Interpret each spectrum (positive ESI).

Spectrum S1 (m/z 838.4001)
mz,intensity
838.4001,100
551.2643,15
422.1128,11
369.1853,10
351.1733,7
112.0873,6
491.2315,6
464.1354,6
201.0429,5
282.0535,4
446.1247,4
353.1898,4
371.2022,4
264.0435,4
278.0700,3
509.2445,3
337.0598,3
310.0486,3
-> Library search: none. No formula scored well. Retention time: 3.9 min.

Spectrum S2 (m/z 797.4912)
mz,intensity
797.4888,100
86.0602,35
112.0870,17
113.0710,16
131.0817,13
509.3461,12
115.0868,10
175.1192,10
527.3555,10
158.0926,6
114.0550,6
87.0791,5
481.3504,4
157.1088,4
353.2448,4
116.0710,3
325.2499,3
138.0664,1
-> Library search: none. No formula scored well. Fragments with one fitting formula: 131.0817 C5H11N2O2+, 116.0710 C5H10NO2+, 115.0868 C5H11N2O+, 114.0550 C5H8NO2+, 113.0710 C5H9N2O+, 86.0602 C4H8NO+. Retention time: 3.9 min.

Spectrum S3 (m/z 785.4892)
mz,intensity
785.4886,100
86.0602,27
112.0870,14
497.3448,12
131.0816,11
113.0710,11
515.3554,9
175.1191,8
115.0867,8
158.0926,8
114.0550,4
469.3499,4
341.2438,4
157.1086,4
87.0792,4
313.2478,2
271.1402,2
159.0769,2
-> Tentative composition C35H65N10O10+. Confidence 0.58. Retention time: 3.9 min.
Assigned peaks: 86.0602 C4H8NO+; 112.0870 C5H10N3+; 113.0710 C5H9N2O+; 114.0550 C5H8NO2+; 115.0867 C5H11N2O+; 131.0816 C5H11N2O2+; 157.1086 C6H13N4O+; 158.0926 C6H12N3O2+; 159.0769 C6H11N2O3+; 175.1191 C6H15N4O2+; 785.4886 precursor

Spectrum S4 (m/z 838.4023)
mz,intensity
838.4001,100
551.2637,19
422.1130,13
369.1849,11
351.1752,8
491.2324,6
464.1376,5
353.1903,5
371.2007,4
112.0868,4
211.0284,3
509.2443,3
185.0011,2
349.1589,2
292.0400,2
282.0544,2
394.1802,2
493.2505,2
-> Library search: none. No formula scored well. Fragments with one fitting formula: 112.0868 C5H10N3+. Retention time: 3.9 min.

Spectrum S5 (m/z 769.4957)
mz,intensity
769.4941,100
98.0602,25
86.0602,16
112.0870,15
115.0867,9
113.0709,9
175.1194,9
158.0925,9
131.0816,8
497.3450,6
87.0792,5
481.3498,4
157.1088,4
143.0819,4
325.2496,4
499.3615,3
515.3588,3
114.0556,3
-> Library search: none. No formula scored well. Fragments with one fitting formula: 158.0925 C6H12N3O2+, 131.0816 C5H11N2O2+, 115.0867 C5H11N2O+, 114.0556 C5H8NO2+, 113.0709 C5H9N2O+, 98.0602 C5H8NO+, 86.0602 C4H8NO+. Retention time: 3.9 min.

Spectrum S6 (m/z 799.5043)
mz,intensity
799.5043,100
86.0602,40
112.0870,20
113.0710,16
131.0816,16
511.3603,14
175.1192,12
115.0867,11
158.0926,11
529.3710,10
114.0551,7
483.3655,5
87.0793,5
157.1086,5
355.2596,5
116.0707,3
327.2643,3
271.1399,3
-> Likely formula C36H66N10O10 ([M+H]+, ion C36H67N10O10+). Class: Carboxylic acids and derivatives. Confidence 0.86. Retention time: 4.0 min.
Assigned peaks: 86.0602 C4H8NO+; 112.0870 C5H10N3+; 113.0710 C5H9N2O+; 114.0551 C5H8NO2+; 115.0867 C5H11N2O+; 116.0707 C5H10NO2+; 131.0816 C5H11N2O2+; 157.1086 C6H13N4O+; 158.0926 C6H12N3O2+; 175.1192 C6H15N4O2+; 327.2643 C18H35N2O3+; 799.5043 precursor
Chance of each structure for C36H66N10O10 [M+H]+: CCCCCCCCCCCCC(=O)NC(CCCN(O)C=O)C(=O)NC(CCCNC(=N)N)C(=O)N(O)CCCC1NC(=O)C(CCCN(O)C=O)NC1=O (in silico) 0.07; CC(C)CCCCCCCCCC(=O)NC(CCCN(O)C=O)C(=O)NC(CCCNC(=N)N)C(=O)N(O)CCCC1NC(=O)C(CCCN(O)C=O)NC1=O (in silico) 0.05; CCC(C)CCCCCCCCC(=O)NC(CCCN(O)C=O)C(=O)NC(CCCNC(=N)N)C(=O)N(O)CCCC1NC(=O)C(CCCN(O)C=O)NC1=O (in silico) 0.03; not listed 0.85

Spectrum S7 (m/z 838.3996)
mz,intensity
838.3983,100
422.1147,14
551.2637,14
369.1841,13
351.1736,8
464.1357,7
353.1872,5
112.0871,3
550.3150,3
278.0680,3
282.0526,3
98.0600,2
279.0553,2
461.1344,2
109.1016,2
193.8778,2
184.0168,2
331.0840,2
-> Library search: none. No formula scored well. Fragments with one fitting formula: 109.1016 C8H13+. Retention time: 4.0 min.

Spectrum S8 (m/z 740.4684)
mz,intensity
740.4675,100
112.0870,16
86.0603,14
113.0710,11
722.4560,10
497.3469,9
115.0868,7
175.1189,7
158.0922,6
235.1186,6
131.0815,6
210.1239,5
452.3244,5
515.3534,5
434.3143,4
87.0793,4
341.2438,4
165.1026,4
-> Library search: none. No formula scored well. Neutral losses: H2O to 722.4560. Fragments with one fitting formula: 165.1026 C9H13N2O+, 158.0922 C6H12N3O2+, 131.0815 C5H11N2O2+, 115.0868 C5H11N2O+, 113.0710 C5H9N2O+, 86.0603 C4H8NO+. Retention time: 4.0 min.

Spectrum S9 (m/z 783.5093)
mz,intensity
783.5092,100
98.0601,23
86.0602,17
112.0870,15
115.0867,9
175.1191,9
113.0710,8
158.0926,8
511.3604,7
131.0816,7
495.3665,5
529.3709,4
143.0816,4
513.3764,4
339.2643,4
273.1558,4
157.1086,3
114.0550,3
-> Likely formula C36H66N10O9 ([M+H]+, ion C36H67N10O9+). Class: Carboxylic acids and derivatives. Confidence 0.86. Retention time: 4.0 min.
Assigned peaks: 86.0602 C4H8NO+; 98.0601 C5H8NO+; 112.0870 C5H10N3+; 113.0710 C5H9N2O+; 114.0550 C5H8NO2+; 115.0867 C5H11N2O+; 131.0816 C5H11N2O2+; 143.0816 C6H11N2O2+; 157.1086 C6H13N4O+; 158.0926 C6H12N3O2+; 175.1191 C6H15N4O2+; 339.2643 C19H35N2O3+; 783.5092 precursor

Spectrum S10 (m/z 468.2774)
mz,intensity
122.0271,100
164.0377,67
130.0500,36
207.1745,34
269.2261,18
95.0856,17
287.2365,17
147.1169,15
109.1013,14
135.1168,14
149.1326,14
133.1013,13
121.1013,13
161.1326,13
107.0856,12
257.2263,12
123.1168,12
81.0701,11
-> Likely formula C25H41NO5S ([M+H]+, ion C25H42NO5S+). Confidence 0.78. Retention time: 4.0 min.
Assigned peaks: 81.0701 C6H9+; 95.0856 C7H11+; 107.0856 C8H11+; 109.1013 C8H13+; 121.1013 C9H13+; 122.0271 C3H8NO2S+; 123.1168 C9H15+; 130.0500 C5H8NO3+; 133.1013 C10H13+; 135.1168 C10H15+; 147.1169 C11H15+; 149.1326 C11H17+; 161.1326 C12H17+; 164.0377 C5H10NO3S+; 207.1745 C14H23O+; 257.2263 C19H29+; 269.2261 C20H29+; 287.2365 C20H31O+

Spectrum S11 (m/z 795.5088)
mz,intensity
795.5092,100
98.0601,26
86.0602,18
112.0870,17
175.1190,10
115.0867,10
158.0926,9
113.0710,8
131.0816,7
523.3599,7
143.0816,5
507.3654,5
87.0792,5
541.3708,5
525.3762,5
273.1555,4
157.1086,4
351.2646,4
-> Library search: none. No formula scored well. Fragments with one fitting formula: 143.0816 C6H11N2O2+, 131.0816 C5H11N2O2+, 115.0867 C5H11N2O+, 113.0710 C5H9N2O+, 112.0870 C5H10N3+, 86.0602 C4H8NO+. Retention time: 4.0 min.

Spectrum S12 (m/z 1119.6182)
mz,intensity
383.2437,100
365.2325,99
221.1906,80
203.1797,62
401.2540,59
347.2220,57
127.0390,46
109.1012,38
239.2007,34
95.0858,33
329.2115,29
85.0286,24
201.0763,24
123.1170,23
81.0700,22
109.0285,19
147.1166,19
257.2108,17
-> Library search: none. No formula scored well. Fragments with one fitting formula: 147.1166 C11H15+, 123.1170 C9H15+, 109.1012 C8H13+, 109.0285 C6H5O2+, 95.0858 C7H11+, 85.0286 C4H5O2+, 81.0700 C6H9+. Retention time: 4.0 min.

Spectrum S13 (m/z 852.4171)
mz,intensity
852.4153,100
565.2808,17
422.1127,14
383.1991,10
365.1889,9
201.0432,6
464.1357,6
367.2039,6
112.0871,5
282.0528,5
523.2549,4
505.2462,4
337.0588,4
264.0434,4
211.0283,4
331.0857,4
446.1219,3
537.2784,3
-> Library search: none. No formula scored well. Retention time: 4.0 min.

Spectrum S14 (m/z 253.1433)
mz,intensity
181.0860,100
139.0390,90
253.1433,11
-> Tentative composition C14H21O4+. Confidence 0.90. Retention time: 4.1 min.
Assigned peaks: 139.0390 C7H7O3+; 181.0860 C10H13O3+ (loss of C4H8O); 253.1433 precursor

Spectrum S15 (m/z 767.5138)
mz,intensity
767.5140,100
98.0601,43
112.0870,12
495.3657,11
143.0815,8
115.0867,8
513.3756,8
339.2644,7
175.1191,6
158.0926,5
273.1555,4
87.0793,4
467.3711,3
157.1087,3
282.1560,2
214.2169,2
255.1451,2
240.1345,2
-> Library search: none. No formula scored well. Fragments with one fitting formula: 143.0815 C6H11N2O2+, 115.0867 C5H11N2O+, 112.0870 C5H10N3+. Retention time: 4.1 min.

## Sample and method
Species: Amycolatopsis
Mass spectrometer: Q-Exactive
Preparation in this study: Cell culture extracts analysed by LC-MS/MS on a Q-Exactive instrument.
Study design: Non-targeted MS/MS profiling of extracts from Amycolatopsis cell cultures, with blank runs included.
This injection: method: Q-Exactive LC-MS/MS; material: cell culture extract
Title: Amycolatopsis Extracts
Tags: Amycolatopsis, LC-MS/MS, extracts
